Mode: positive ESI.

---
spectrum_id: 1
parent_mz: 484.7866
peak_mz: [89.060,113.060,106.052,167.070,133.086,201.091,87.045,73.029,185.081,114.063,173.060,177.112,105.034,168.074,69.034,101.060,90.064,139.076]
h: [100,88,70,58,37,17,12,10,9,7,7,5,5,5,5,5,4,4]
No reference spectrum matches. Formula: undetermined. Fragments with one fitting formula: 113.060 C6H9O2+, 89.060 C4H9O2+, 87.045 C4H7O2+, 73.029 C3H5O2+. Often a marker: 89.060 (polyethylene glycol unit); isomers are possible. Observed at 529 s.

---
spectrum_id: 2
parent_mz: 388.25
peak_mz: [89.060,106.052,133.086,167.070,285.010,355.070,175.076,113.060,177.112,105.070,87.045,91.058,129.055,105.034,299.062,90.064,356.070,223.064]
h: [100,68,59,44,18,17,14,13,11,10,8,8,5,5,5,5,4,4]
Likely magnesium adduct ion: MgC14H37N4O5Na+. Observed at 529 s.

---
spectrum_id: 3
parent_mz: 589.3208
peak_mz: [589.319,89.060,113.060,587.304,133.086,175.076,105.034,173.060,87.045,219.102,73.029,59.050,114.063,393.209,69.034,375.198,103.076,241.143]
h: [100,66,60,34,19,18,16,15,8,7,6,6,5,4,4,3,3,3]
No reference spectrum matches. Formula: undetermined. Fragments with one fitting formula: 113.060 C6H9O2+, 89.060 C4H9O2+, 87.045 C4H7O2+, 73.029 C3H5O2+, 69.034 C4H5O+, 59.050 C3H7O+. Often a marker: 89.060 (polyethylene glycol unit); isomers are possible. Observed at 530 s.

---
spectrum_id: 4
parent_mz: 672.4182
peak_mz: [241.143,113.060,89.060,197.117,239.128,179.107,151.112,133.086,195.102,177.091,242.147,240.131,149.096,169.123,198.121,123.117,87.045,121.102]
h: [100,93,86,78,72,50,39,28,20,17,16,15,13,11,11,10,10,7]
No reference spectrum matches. Formula: undetermined. Fragments with one fitting formula: 123.117 C9H15+, 121.102 C9H13+, 113.060 C6H9O2+, 89.060 C4H9O2+, 87.045 C4H7O2+. Often a marker: 89.060 (polyethylene glycol unit); isomers are possible. Observed at 530 s.

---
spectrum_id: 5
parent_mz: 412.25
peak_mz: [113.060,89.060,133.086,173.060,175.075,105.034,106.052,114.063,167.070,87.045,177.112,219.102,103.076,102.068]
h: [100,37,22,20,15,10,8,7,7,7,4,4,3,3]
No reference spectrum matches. Formula: undetermined. Fragments with one fitting formula: 113.060 C6H9O2+, 89.060 C4H9O2+, 87.045 C4H7O2+. Often a marker: 89.060 (polyethylene glycol unit); isomers are possible. Observed at 531 s.

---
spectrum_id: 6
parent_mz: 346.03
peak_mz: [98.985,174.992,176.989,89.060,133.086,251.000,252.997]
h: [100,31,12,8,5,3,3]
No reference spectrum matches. Formula: undetermined. Fragments with one fitting formula: 89.060 C4H9O2+. Observed at 532 s.

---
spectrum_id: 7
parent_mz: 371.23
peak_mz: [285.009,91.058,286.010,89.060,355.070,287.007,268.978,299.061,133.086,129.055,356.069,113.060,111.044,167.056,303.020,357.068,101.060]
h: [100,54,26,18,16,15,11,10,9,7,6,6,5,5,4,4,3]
Likely siloxane background ion. Observed at 532 s.

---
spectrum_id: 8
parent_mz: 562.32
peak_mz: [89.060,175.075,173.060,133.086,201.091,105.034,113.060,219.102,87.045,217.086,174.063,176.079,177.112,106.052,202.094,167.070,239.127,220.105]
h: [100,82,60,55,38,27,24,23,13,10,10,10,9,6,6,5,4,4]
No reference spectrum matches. Formula: undetermined. Fragments with one fitting formula: 113.060 C6H9O2+, 89.060 C4H9O2+, 87.045 C4H7O2+. Often a marker: 89.060 (polyethylene glycol unit); isomers are possible. Observed at 535 s.

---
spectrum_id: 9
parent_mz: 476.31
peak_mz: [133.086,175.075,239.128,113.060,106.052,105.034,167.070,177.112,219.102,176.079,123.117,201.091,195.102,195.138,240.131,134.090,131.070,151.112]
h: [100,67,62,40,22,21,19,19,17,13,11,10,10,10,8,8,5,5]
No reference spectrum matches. Formula: undetermined. Fragments with one fitting formula: 123.117 C9H15+, 113.060 C6H9O2+. Observed at 535 s.

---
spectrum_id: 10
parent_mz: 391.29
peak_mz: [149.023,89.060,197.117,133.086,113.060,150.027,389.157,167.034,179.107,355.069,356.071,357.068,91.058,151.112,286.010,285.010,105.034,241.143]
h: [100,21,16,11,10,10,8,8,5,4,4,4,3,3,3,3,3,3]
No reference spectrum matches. Formula: undetermined. Fragments with one fitting formula: 113.060 C6H9O2+, 89.060 C4H9O2+. Often a marker: 89.060 (polyethylene glycol unit); isomers are possible. Observed at 536 s.

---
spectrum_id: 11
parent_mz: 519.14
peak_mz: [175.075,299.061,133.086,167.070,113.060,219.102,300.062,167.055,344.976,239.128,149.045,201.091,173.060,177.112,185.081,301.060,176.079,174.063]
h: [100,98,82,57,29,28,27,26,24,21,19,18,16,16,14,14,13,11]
Likely siloxane background ion. A better scan would help confirm this. Observed at 536 s.

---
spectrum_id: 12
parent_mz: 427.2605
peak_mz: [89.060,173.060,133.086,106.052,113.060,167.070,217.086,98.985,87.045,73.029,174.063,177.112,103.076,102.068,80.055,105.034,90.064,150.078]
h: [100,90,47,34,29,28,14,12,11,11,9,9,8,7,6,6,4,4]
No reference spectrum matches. Formula: undetermined. Fragments with one fitting formula: 113.060 C6H9O2+, 103.076 C5H11O2+, 89.060 C4H9O2+, 87.045 C4H7O2+, 73.029 C3H5O2+. Often a marker: 89.060 (polyethylene glycol unit); isomers are possible. Observed at 537 s.

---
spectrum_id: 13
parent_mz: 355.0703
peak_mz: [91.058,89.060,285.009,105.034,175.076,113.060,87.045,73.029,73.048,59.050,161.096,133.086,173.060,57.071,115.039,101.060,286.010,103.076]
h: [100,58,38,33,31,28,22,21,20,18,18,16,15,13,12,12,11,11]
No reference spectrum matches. Formula: undetermined. Fragments with one fitting formula: 115.039 C5H7O3+, 113.060 C6H9O2+, 103.076 C5H11O2+, 101.060 C5H9O2+, 89.060 C4H9O2+, 87.045 C4H7O2+, 73.029 C3H5O2+, 59.050 C3H7O+, 57.071 C4H9+. Often a marker: 89.060 (polyethylene glycol unit); isomers are possible. Observed at 538 s.

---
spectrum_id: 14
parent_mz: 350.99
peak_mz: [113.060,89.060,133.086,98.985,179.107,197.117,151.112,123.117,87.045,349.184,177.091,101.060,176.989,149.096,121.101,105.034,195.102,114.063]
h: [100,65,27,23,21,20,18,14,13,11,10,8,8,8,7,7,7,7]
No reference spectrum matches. Formula: undetermined. Fragments with one fitting formula: 123.117 C9H15+, 121.101 C9H13+, 113.060 C6H9O2+, 101.060 C5H9O2+, 89.060 C4H9O2+, 87.045 C4H7O2+. Often a marker: 89.060 (polyethylene glycol unit); isomers are possible. Observed at 538 s.

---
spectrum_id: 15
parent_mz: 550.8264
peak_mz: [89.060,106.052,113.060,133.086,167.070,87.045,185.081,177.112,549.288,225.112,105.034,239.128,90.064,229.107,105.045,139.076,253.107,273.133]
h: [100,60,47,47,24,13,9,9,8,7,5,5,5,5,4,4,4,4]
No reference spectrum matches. Formula: undetermined. Fragments with one fitting formula: 113.060 C6H9O2+, 89.060 C4H9O2+, 87.045 C4H7O2+. Often a marker: 89.060 (polyethylene glycol unit); isomers are possible. Observed at 539 s.

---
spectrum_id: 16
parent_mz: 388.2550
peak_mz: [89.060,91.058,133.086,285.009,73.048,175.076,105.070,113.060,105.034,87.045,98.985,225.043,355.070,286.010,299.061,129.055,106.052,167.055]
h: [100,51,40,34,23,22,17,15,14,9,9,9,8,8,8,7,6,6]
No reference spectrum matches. Formula: undetermined. Fragments with one fitting formula: 129.055 C6H9O3+, 113.060 C6H9O2+, 105.070 C8H9+, 89.060 C4H9O2+, 87.045 C4H7O2+. Often a marker: 89.060 (polyethylene glycol unit); isomers are possible. Observed at 540 s.

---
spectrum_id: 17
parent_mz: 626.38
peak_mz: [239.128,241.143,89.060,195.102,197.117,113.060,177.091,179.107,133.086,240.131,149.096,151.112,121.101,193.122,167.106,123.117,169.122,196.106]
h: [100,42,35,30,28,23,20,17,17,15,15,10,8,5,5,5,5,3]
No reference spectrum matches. Formula: undetermined. Fragments with one fitting formula: 121.101 C9H13+, 113.060 C6H9O2+, 89.060 C4H9O2+. Often a marker: 89.060 (polyethylene glycol unit); isomers are possible. Observed at 542 s.

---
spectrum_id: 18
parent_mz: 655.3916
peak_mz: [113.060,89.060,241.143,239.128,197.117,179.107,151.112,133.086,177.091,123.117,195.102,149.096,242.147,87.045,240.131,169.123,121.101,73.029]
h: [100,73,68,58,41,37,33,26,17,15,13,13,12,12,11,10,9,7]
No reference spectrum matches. Formula: undetermined. Fragments with one fitting formula: 123.117 C9H15+, 121.101 C9H13+, 113.060 C6H9O2+, 89.060 C4H9O2+, 87.045 C4H7O2+, 73.029 C3H5O2+. Often a marker: 89.060 (polyethylene glycol unit); isomers are possible. Observed at 544 s.

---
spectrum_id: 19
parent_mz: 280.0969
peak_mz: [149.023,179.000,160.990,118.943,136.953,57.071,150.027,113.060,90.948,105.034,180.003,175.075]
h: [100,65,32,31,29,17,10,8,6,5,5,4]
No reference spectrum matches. Formula: undetermined. Fragments with one fitting formula: 113.060 C6H9O2+, 57.071 C4H9+. Observed at 544 s.

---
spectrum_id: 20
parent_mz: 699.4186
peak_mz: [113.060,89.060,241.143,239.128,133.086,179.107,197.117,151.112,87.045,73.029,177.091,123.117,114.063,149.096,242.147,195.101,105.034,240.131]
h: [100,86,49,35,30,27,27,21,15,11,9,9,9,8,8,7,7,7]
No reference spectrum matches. Formula: undetermined. Fragments with one fitting formula: 123.117 C9H15+, 113.060 C6H9O2+, 89.060 C4H9O2+, 87.045 C4H7O2+, 73.029 C3H5O2+. Often a marker: 89.060 (polyethylene glycol unit); isomers are possible. Observed at 550 s.

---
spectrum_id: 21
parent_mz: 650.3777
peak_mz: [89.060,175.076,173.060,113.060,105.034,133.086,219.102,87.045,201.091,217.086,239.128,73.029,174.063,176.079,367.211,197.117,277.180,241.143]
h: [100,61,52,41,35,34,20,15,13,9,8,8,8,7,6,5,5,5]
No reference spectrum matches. Formula: undetermined. Fragments with one fitting formula: 113.060 C6H9O2+, 89.060 C4H9O2+, 87.045 C4H7O2+, 73.029 C3H5O2+. Often a marker: 89.060 (polyethylene glycol unit); isomers are possible. Observed at 551 s.

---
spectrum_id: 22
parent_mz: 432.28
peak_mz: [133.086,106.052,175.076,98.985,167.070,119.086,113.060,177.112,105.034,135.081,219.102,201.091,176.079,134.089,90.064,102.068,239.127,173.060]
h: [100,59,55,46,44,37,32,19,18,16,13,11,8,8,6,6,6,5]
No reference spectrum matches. Formula: undetermined. Fragments with one fitting formula: 119.086 C9H11+, 113.060 C6H9O2+. Observed at 553 s.

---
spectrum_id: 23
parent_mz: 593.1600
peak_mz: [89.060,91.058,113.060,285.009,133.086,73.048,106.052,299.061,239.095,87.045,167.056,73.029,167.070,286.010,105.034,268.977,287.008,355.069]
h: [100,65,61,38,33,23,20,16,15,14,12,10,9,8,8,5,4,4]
Likely siloxane background ion. A better scan would help confirm this. Observed at 553 s.

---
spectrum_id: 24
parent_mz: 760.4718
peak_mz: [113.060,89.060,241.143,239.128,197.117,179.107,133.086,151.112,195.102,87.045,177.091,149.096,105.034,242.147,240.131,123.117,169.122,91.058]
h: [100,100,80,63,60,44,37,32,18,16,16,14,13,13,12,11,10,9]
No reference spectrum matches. Formula: undetermined. Fragments with one fitting formula: 123.117 C9H15+, 113.060 C6H9O2+, 89.060 C4H9O2+, 87.045 C4H7O2+. Often a marker: 89.060 (polyethylene glycol unit); isomers are possible. Observed at 562 s.

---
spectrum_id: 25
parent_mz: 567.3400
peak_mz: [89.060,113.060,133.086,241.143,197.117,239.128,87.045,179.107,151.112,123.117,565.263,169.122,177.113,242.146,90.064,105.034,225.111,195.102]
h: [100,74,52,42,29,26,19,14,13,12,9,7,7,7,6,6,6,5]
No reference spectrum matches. Formula: undetermined. Fragments with one fitting formula: 123.117 C9H15+, 113.060 C6H9O2+, 89.060 C4H9O2+, 87.045 C4H7O2+. Often a marker: 89.060 (polyethylene glycol unit); isomers are possible. Observed at 563 s.

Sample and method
Species: Theonella swinhoei
Instrument: Q Exactive
Preparation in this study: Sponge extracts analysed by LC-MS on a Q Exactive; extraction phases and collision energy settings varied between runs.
Data set: Theonella swinhoei (white chemotype)
